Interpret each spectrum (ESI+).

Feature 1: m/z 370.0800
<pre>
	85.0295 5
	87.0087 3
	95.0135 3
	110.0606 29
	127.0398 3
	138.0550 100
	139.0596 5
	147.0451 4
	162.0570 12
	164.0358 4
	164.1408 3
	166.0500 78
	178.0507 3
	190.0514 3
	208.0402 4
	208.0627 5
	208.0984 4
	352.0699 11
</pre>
Candidate ion formulas, none certain: C15H17ClN3O6+ 0.21. Losses from the precursor: H2O to 352.0699. Small ions: 110.0606 C6H8NO+. Eluted at 0.9 min.

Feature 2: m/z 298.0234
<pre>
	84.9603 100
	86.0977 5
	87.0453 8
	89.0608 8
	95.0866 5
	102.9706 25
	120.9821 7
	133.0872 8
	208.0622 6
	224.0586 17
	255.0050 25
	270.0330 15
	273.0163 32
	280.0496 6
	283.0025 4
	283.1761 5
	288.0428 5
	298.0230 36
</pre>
Small ions: 95.0866 C7H11+, 89.0608 C4H9O2+. Eluted at 1.4 min.

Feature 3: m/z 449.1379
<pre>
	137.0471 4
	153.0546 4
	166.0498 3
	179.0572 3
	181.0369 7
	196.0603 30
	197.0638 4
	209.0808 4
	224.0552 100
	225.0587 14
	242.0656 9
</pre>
Likely formula C17H21NO12 ([M+NH4]+, ion C17H25N2O12+). Confidence 0.86. Eluted at 2.3 min.
Peak formulas, by exact mass: m/z 196.0603 C9H10NO4+; m/z 224.0552 C10H10NO5+; m/z 242.0656 C10H12NO6+

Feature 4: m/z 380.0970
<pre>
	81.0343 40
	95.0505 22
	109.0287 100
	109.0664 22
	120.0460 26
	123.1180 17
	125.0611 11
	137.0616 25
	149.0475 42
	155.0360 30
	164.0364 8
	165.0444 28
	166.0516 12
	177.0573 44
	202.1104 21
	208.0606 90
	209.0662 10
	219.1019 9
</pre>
Small ions: 123.1180 C9H15+, 81.0343 C5H5O+. Eluted at 2.8 min.

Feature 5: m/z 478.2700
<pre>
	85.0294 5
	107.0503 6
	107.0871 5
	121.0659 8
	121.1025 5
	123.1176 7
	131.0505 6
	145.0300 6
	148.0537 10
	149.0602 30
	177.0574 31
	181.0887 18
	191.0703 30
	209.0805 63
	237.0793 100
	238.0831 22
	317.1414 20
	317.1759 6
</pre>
Small ions: 123.1176 C9H15+, 121.0659 C8H9O+, 107.0503 C7H7O+, 85.0294 C4H5O2+. Eluted at 2.9 min.

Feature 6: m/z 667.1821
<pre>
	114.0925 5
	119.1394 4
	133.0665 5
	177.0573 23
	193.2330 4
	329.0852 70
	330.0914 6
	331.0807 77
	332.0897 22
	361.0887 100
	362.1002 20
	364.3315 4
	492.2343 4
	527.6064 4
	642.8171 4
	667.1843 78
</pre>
Likely formula C28H36O17 ([M+Na]+, ion C28H36NaO17+). Class: Carboxylic acids and derivatives. Confidence 0.70. Eluted at 3.0 min.
Peak formulas, by exact mass: m/z 329.0852 C12H18NaO9+; m/z 332.0897 C17H16O7+•; m/z 667.1843 C28H36NaO17+ (precursor)

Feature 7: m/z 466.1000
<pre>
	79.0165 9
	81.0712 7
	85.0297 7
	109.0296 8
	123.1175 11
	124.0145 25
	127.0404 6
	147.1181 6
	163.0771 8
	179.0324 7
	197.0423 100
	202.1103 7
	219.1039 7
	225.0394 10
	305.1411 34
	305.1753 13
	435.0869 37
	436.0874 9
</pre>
Small ions: 147.1181 C11H15+, 123.1175 C9H15+, 109.0296 C6H5O2+. Eluted at 3.1 min.

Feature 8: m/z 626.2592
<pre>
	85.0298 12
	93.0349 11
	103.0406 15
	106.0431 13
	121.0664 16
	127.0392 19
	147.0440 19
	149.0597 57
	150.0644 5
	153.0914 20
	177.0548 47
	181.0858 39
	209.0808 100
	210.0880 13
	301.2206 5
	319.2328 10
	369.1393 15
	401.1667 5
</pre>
Best ion formula, uncertain: C33H40NO11+. Confidence 0.75. Eluted at 3.2 min.
Peak formulas, by exact mass: m/z 127.0392 C6H7O3+; m/z 147.0440 C9H7O2+; m/z 149.0597 C9H9O2+; m/z 153.0914 C9H13O2+; m/z 177.0548 C10H9O3+; m/z 181.0858 C10H13O3+; m/z 209.0808 C11H13O4+; m/z 369.1393 C14H25O11+

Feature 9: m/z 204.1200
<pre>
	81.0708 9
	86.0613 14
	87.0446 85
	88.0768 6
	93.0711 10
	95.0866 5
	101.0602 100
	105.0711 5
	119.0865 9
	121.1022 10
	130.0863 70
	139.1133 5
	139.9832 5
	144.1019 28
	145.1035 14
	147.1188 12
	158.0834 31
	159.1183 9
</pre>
No confident match or formula. Eluted at 3.2 min.

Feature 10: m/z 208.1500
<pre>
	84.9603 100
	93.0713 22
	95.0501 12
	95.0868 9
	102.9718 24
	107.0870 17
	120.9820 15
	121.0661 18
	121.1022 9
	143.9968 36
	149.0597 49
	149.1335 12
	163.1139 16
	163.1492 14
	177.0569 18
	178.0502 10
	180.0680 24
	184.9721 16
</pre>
Not annotated. Eluted at 3.4 min.

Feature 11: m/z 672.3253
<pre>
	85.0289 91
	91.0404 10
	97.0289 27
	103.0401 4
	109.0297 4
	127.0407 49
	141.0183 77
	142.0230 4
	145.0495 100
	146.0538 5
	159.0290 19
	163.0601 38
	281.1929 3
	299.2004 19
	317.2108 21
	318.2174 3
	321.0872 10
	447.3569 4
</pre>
Small ions: 97.0289 C5H5O2+, 85.0289 C4H5O2+. Eluted at 3.5 min.

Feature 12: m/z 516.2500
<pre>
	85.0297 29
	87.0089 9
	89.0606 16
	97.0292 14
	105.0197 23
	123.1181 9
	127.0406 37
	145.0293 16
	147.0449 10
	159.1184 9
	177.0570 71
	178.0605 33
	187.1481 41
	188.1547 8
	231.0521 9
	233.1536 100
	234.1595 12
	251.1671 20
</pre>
Small ions: 123.1181 C9H15+, 97.0292 C5H5O2+, 89.0606 C4H9O2+. Possible markers: 89.0606 (polyethylene glycol unit). Eluted at 3.6 min.

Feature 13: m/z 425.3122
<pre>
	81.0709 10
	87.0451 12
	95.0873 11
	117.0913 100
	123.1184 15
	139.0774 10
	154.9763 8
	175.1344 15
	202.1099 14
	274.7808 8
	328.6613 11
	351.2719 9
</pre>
Likely PPG (7), CC(O)COC(C)COC(C)COC(C)COC(C)COC(C)COC(C)CO (C21H44O8, [M+H]+). Class: Organooxygen compounds. Confidence 0.77. Eluted at 3.6 min.
Chance of each structure for C21H44O8 [M+H]+: 77% PPG (7), CC(O)COC(C)COC(C)COC(C)COC(C)COC(C)COC(C)CO; 23% none of these
Peak formulas, by exact mass: m/z 81.0709 C6H9+; m/z 87.0451 C4H7O2+; m/z 117.0913 C6H13O2+

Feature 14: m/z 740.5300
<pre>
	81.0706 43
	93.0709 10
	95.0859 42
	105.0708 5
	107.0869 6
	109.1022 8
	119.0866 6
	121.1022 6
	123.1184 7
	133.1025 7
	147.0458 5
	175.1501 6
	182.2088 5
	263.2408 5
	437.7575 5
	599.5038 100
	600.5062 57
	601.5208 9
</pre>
Small ions: 121.1022 C9H13+, 119.0866 C9H11+, 109.1022 C8H13+, 105.0708 C8H9+, 95.0859 C7H11+, 93.0709 C7H9+, 81.0706 C6H9+. Eluted at 4.0 min.

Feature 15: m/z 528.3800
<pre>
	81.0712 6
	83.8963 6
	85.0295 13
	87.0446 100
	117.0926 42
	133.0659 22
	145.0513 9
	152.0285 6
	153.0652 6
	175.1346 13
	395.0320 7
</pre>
Small ions: 145.0513 C7H5N4+, 87.0446 C4H7O2+. Eluted at 4.6 min.

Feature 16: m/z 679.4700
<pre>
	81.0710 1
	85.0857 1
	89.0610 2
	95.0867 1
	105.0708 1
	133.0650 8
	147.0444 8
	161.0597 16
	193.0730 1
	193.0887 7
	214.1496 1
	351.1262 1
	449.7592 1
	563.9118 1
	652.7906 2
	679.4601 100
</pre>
Small ions: 105.0708 C8H9+, 95.0867 C7H11+, 81.0710 C6H9+. Eluted at 4.8 min.

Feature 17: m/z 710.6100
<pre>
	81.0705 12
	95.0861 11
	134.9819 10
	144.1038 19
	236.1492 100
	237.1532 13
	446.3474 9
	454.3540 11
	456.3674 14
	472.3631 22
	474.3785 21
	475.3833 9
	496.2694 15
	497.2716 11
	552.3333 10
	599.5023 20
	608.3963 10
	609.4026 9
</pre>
Small ions: 95.0861 C7H11+, 81.0705 C6H9+. Eluted at 5.9 min.

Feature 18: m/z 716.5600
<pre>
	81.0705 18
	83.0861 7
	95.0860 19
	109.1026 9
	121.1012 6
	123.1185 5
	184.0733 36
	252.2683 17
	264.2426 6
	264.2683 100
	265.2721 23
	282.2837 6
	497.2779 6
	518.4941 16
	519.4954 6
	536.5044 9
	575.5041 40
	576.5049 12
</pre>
Best ion formula, uncertain: C40H79NO7P+. Class: Glycerophospholipids. Confidence 0.59. Eluted at 6.7 min.
Peak formulas, by exact mass: m/z 81.0705 C6H9+; m/z 83.0861 C6H11+; m/z 95.0860 C7H11+; m/z 121.1012 C9H13+; m/z 184.0733 C5H15NO4P+; m/z 252.2683 C17H34N+; m/z 264.2683 C18H34N+; m/z 518.4941 C34H64NO2+; m/z 536.5044 C34H66NO3+; m/z 575.5041 C37H67O4+

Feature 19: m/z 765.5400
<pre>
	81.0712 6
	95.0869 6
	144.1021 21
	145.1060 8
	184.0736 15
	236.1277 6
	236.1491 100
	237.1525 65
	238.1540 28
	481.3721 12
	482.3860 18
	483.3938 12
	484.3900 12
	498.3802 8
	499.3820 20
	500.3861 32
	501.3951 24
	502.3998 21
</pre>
The ion is C42H79NaO8P+. Another ion of the same compound would help confirm this. Eluted at 6.8 min.

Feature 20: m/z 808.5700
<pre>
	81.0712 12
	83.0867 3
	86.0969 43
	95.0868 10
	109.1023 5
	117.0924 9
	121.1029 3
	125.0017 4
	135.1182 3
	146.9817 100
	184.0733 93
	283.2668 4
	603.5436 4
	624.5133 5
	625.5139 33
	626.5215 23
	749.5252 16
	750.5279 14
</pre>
Best ion formula, uncertain: C44H82NNaO8P+. What was isolated is the M+2 isotope of that ion. Confidence 0.56. Eluted at 6.8 min.

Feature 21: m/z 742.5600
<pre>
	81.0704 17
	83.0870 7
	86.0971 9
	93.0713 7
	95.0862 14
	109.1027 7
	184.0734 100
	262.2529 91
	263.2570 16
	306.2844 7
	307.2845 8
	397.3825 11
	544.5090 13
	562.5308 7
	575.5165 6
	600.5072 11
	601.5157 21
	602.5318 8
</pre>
Small ions: 95.0862 C7H11+, 86.0971 C5H12N+, 81.0704 C6H9+. Eluted at 7.1 min.

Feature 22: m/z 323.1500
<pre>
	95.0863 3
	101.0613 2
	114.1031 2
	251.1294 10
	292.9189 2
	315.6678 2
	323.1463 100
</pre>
Candidate ion formulas, none certain: C18H19N4O2+ 0.32; C17H23O6+ 0.12. Small ions: 95.0863 C7H11+. Eluted at 7.4 min.

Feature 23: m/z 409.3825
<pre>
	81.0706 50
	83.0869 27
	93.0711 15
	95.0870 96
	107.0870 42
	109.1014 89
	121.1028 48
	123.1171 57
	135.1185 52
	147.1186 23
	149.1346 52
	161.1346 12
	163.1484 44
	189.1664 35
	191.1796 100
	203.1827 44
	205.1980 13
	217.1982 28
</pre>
Small ions: 163.1484 C12H19+, 123.1171 C9H15+, 109.1014 C8H13+, 81.0706 C6H9+. Eluted at 7.5 min.

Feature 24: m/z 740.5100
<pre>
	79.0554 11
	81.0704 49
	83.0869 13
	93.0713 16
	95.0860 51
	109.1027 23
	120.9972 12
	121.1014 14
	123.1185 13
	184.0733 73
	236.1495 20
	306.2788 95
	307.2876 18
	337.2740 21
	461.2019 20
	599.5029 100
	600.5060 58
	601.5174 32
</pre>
Small ions: 121.1014 C9H13+, 95.0860 C7H11+, 81.0704 C6H9+. Eluted at 7.7 min.

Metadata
Sample origin: Zea mays
Instrument: Q-Exactive
Method: Q-Exactive LC-MS/MS
Health: infected
Project: 3D-Maize I
